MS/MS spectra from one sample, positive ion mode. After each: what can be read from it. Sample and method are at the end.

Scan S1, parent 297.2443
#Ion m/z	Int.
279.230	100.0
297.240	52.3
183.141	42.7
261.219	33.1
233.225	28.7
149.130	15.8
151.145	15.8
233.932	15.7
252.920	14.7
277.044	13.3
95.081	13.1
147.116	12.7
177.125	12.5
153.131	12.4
C18H33O3+; most likely C18H32O3 as [M+H]+. No structure assigned. Estimated probability 0.81. Retention 384 s.
Peak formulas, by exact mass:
- m/z 147.116 C11H15+
- m/z 233.225 C17H29+ (loss of CH2O2 + H2O)
- m/z 261.219 C18H29O+ (loss of 2 H2O)
- m/z 279.230 C18H31O2+ (loss of H2O)
- m/z 297.240 C18H33O3+ (precursor)

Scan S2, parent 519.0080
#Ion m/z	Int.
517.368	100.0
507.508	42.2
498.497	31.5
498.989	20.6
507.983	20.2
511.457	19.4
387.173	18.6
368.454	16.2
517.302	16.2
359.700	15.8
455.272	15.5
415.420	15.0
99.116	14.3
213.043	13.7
No confident match or formula. Retention 387 s.

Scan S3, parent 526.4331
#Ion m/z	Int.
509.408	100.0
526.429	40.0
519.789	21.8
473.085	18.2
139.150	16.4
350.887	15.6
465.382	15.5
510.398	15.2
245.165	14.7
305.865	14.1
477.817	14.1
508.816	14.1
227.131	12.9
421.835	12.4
Mass differences fit NH3 to 509.408. Candidate ion formulas, none certain: C33H56N3O2+ 0.20. Retention 397 s.

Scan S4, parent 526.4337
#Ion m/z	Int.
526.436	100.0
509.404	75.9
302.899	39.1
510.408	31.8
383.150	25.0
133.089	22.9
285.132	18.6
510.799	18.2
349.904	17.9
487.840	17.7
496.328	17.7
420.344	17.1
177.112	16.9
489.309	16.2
Mass differences fit NH3 to 509.404. Retention 399 s.

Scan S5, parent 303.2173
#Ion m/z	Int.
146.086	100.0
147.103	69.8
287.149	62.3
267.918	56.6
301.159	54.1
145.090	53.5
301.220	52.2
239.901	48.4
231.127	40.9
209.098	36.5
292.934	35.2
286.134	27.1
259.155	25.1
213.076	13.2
Composition C16H31O5+; not identified further. This scan alone may not settle the call. Some main peaks are unassigned, so the spectrum may be mixed. Retention 405 s.

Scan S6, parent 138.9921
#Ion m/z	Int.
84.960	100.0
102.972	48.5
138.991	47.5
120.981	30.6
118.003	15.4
Probably not a sample metabolite as such: calcium adduct ion, CaCH7O5+. Estimated probability 0.79. Retention 409 s.

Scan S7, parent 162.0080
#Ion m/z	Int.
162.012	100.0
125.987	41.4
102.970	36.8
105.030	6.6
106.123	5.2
Reads as inorganic or metal-containing ion. This scan alone may not settle the call. Estimated probability 0.77. Retention 409 s.

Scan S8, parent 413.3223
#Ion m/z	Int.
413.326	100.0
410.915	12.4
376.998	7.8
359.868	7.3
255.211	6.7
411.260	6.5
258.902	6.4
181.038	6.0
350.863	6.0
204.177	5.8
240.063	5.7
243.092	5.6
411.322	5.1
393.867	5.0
Tentative composition C22H46NaO5+. Another ion of the same compound would help confirm this. Retention 414 s.

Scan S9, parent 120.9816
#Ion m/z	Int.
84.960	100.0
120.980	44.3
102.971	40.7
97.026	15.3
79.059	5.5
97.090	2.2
Mass differences fit H2O to 102.971, 2 H2O to 84.960. Retention 415 s.

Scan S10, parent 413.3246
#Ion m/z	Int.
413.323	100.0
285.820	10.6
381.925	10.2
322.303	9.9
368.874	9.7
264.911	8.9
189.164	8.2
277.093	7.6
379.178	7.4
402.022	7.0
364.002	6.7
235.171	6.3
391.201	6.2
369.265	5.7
Tentative composition C22H46NaO5+. Another ion of the same compound would help confirm this. Retention 417 s.

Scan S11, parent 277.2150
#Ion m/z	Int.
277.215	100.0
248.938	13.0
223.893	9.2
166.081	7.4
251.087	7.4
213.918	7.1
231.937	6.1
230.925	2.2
Composition C16H30NaO2+; not identified further. Another ion of the same compound would help confirm this. Retention 428 s.

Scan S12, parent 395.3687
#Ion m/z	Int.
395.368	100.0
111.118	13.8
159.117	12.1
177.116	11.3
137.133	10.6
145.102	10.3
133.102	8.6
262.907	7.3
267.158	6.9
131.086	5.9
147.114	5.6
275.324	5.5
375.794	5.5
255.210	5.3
Unassigned. Retention 431 s.

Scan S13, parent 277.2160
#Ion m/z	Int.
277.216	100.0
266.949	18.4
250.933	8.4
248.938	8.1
Tentative composition C16H30NaO2+. Another ion of the same compound would help confirm this. Retention 441 s.

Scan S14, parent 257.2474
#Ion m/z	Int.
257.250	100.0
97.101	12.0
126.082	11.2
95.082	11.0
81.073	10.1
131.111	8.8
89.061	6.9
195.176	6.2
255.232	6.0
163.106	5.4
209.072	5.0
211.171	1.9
Tentative composition C16H33O2+. Retention 455 s.

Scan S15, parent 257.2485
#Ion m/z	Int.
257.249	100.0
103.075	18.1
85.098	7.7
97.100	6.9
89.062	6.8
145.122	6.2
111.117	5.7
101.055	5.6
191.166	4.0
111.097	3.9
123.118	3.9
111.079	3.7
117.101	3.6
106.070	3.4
Composition C16H33O2+; not identified further. Retention 456 s.

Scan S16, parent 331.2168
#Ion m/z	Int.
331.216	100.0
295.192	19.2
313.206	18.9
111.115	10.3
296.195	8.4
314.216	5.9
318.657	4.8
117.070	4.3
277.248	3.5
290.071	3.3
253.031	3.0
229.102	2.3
Mass differences fit H2O to 313.206. Candidate ion formulas, none certain: C15H31N4O2S+ 0.09. Retention 458 s.

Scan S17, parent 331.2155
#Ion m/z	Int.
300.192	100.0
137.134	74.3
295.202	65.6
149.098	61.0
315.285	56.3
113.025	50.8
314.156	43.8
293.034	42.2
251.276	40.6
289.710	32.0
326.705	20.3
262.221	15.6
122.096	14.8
Unknown. Retention 459 s.

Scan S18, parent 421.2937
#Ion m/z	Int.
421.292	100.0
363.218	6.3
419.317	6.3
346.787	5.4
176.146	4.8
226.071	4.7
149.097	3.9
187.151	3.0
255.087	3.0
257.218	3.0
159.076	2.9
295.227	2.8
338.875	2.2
Composition C23H42NaO5+; not identified further. Another ion of the same compound would help confirm this. Retention 463 s.

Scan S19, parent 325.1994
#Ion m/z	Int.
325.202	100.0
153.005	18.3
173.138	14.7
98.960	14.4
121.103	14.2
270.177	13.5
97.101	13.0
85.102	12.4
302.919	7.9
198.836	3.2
Unassigned. Retention 476 s.

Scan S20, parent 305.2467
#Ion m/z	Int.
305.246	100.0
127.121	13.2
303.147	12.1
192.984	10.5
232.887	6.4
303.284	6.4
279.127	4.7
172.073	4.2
Tentative composition C18H34NaO2+. Another ion of the same compound would help confirm this. Retention 477 s.

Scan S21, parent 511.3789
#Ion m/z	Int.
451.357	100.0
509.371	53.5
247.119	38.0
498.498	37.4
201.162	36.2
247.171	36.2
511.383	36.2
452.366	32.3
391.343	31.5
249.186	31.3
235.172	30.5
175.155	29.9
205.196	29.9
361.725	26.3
Tentative composition C33H51O4+. Some main peaks are unassigned, so the spectrum may be mixed. Retention 477 s.

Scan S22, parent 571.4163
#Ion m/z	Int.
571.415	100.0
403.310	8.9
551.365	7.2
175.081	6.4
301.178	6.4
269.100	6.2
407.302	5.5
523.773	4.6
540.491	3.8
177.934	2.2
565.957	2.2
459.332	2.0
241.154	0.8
[M+Na]+ of C30H60O8; a weak lead is CCCCCCCCCCCCCCCCCC(=O)OCCOCCOCCOCCOCCOCCO or something close to it. Another ion of the same compound would help confirm this. Estimated probability 0.66. Retention 491 s.
Peak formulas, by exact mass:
- m/z 403.310 C22H43O6+
- m/z 407.302 C21H43O7+
- m/z 571.415 C30H60NaO8+ (precursor)

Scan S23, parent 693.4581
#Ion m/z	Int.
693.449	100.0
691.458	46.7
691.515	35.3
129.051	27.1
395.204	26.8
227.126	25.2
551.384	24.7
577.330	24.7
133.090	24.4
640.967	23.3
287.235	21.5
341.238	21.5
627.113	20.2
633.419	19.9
Tentative composition C37H66NaO10+. Another ion of the same compound would help confirm this. Retention 492 s.

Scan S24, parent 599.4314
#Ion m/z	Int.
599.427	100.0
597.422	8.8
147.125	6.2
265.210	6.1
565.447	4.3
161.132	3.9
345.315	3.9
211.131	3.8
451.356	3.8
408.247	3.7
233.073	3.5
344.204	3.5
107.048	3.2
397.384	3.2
Mass differences fit H2S to 565.447. Retention 500 s.

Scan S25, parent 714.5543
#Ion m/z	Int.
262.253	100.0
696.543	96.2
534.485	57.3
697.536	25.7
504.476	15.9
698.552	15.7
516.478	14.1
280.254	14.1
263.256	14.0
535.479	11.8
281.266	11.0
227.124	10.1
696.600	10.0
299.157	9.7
Likely the lipid HexCer 34:2;O3 (C40H75NO9, [M+H]+). Estimated probability 0.74. Retention 512 s.
Peak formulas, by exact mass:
- m/z 262.253 C18H32N+
- m/z 504.476 C33H62NO2+
- m/z 516.478 C34H62NO2+
- m/z 534.485 C34H64NO3+
- m/z 696.543 C40H74NO8+ (loss of H2O)

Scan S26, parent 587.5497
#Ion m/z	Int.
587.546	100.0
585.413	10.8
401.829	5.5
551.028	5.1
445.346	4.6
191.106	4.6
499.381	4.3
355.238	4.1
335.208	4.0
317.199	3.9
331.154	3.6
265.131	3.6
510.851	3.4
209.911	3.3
Composition C36H72N2NaO2+; not identified further. Another ion of the same compound would help confirm this. Retention 517 s.

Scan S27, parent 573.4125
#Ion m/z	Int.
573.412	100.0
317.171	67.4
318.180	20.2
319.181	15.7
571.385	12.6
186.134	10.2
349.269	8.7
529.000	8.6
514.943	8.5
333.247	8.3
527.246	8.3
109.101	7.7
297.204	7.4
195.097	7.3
C33H58NaO6+; most likely C33H58O6 as [M+Na]+. No structure assigned. This scan alone may not settle the call. Estimated probability 0.80. Retention 520 s.
Peak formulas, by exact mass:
- m/z 195.097 C9H16NaO3+
- m/z 317.171 C17H26NaO4+
- m/z 349.269 C20H38NaO3+
- m/z 573.412 C33H58NaO6+ (precursor)

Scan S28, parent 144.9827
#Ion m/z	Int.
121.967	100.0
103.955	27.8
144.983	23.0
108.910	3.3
Tentative composition C5H2N2NaS+. This scan alone may not settle the call. Some main peaks are unassigned, so the spectrum may be mixed. Retention 520 s.

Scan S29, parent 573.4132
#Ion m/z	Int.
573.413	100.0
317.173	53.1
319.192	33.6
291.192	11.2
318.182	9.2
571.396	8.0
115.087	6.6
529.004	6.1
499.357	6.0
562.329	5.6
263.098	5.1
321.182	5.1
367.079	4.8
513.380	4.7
C33H58NaO6+; most likely C33H58O6 as [M+Na]+. No structure assigned. This scan alone may not settle the call. Estimated probability 0.84. Retention 524 s.
Peak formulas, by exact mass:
- m/z 291.192 C16H28NaO3+
- m/z 317.173 C17H26NaO4+
- m/z 319.192 C19H27O4+
- m/z 573.413 C33H58NaO6+ (precursor)

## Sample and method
Instrument: maXis
Study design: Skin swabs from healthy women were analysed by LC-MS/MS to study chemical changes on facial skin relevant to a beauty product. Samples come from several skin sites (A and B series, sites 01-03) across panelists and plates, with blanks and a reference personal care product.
Run type: blank
Method: C18 reverse phase, ESI positive, maXis
Title: Shiseido skin samples
Tags: skin, beauty products
